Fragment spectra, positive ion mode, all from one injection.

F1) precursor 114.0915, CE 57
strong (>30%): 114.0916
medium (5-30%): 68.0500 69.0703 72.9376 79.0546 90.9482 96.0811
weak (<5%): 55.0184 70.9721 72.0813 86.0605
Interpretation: Neutral losses: H2O to 96.0811, H2O + NH3 to 79.0546, CH3NO to 69.0703, C2H6O to 68.0500. Fragments: 96.0811 C6H10N+, 79.0546 C6H7+, 69.0703 C5H9+. [M+H]+ of C6H11NO; best candidate, uncertain: Caprolactam, OC1=NCCCCC1. Estimated probability 0.66. RT 3.4 min.
Ranked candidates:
  Caprolactam, OC1=NCCCCC1 as [M+H]+: 0.66
  Aminocaproic acid, NCCCCCC(=O)O as [M+H-H2O]+: 0.04
  none of these: 0.30

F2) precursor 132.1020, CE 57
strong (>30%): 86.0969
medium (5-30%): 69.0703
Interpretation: Neutral losses: CH2O2 to 86.0969. Fragment formulas: 86.0969 C5H12N+, 69.0703 C5H9+. Likely formula C6H13NO2 ([M+H]+, ion C6H14NO2+). Class: Carboxylic acids and derivatives. Estimated probability 0.84. RT 3.5 min.
Ranked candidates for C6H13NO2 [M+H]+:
  Norleucine, CCCCC(N)C(=O)O: 0.30
  Leucine, CC(C)CC(N)C(=O)O: 0.09
  none of these: 0.61

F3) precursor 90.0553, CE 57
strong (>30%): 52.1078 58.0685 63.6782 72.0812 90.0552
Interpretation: Ion formula C3H8NO2+; adduct and structure open. A better scan would help confirm this. Some main peaks are unassigned, so the spectrum may be mixed. RT 3.5 min.

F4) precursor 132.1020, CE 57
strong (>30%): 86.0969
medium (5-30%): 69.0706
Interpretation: Neutral losses: CH2O2 to 86.0969. Fragment formulas: 86.0969 C5H12N+, 69.0706 C5H9+. Tentatively Isoleucine, CCC(C)C(N)C(=O)O or a related isomer (C6H13NO2, [M+H]+). Class: Carboxylic acids and derivatives. Estimated probability 0.53. RT 3.5 min.
Ranked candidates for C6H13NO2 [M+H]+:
  Isoleucine, CCC(C)C(N)C(=O)O: 0.53
  Leucine, CC(C)CC(N)C(=O)O: 0.09
  Norleucine, CCCCC(N)C(=O)O: 0.03
  none of these: 0.35

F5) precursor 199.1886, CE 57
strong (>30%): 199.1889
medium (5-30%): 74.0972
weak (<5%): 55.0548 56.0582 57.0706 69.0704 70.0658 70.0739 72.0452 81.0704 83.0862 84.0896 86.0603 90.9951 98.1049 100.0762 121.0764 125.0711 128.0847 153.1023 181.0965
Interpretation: [M+H]+ of C12H23NO, probably Azacyclotridecan-2-one, O=C1CCCCCCCCCCCN1. What was isolated is the M+1 isotope of that ion. Estimated probability 0.72. RT 3.5 min.

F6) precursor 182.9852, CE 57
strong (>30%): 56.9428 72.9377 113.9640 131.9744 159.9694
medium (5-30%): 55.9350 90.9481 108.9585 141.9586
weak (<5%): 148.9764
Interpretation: Reads as inorganic or metal-containing ion. Estimated probability 0.80. RT 3.5 min.

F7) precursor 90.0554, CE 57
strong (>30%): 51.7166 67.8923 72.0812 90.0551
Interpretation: Ion formula C3H8NO2+; adduct and structure open. A better scan would help confirm this. Some main peaks are unassigned, so the spectrum may be mixed. RT 3.5 min.

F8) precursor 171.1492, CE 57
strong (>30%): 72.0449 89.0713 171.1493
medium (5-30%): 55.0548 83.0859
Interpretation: Fragments: 89.0713 C3H9N2O+, 83.0859 C6H11+, 72.0449 C3H6NO+, 55.0548 C4H7+. Likely formula C9H18N2O ([M+H]+, ion C9H19N2O+). Estimated probability 0.90. RT 3.5 min.
Ranked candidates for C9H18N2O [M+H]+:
  3-Cyclohexyl-1,1-dimethylurea, CN(C)C(=O)NC1CCCCC1: 0.28
  none of these: 0.72

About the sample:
Acquired on: Thermo Q Exactive HF hybrid Orbitrap
Run type: blank
Study: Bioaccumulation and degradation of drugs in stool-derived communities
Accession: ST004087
